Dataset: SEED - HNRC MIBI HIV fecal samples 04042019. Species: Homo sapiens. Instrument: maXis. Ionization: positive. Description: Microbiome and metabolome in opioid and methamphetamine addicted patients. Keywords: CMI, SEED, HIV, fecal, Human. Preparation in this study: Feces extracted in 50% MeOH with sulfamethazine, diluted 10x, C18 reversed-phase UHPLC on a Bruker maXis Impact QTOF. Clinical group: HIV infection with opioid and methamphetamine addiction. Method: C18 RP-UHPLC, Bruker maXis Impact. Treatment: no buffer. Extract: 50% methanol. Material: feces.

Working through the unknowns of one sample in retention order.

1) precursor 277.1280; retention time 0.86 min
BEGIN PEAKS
[123.065] 295 C5H7N4+ loss of C8H10O3
[187.097] 55
[216.098] 86
[219.084] 60
[230.115] 53
[233.099] 134 C11H13N4O2+ loss of C2H4O
[247.081] 93 C11H11N4O3+ loss of C2H6
[261.096] 999 C12H13N4O3+ loss of CH4
[262.101] 326
[277.126] 434 C13H17N4O3+ (precursor)
END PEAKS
Tentatively 3-Desmethyltrimethoprim, COc1cc(Cc2cnc(N)nc2N)cc(O)c1OC or a related isomer (C13H16N4O3, [M+H]+). Class: Phenols. (p = 0.67).
Ranked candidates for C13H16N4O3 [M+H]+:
  4-Desmethyltrimethoprim, COc1cc(Cc2cnc(N)nc2N)cc(OC)c1O (0.27)
  3-Desmethyltrimethoprim, COc1cc(Cc2cnc(N)nc2N)cc(O)c1OC (0.10)
  5-[(2,6-diaminopyrimidin-4-yl)methyl]-2,3-dimethoxyphenol, COc1cc(Cc2cc(=N)[nH]c(=N)[nH]2)cc(O)c1OC (in silico) (0.03)
  other (0.60)

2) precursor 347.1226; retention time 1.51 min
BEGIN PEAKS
[111.090] 59 C6H11N2+
[139.085] 124 C7H11N2O+
[167.079] 999 C8H11N2O2+ loss of C9H8O4
[168.085] 139
[258.108] 44
[301.140] 41
[347.125] 42
END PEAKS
C17H19N2O6+; most likely C17H18N2O6 as [M+H]+. No structure assigned. A better scan would help confirm this. (p = 0.81)

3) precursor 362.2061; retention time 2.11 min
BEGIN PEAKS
[120.077] 104
[121.088] 75
[137.021] 84 C7H5O3+
[167.078] 181
[219.147] 999 C13H19N2O+ loss of C6H9NO3
[220.150] 139
[265.153] 104 C14H21N2O3+ loss of C5H7NO
[283.056] 204
[287.133] 121
[362.203] 234 C19H28N3O4+ (precursor)
END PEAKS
C19H28N3O4+; most likely C19H27N3O4 as [M+H]+. No structure assigned. Class: Carboxylic acids and derivatives. (p = 0.82)
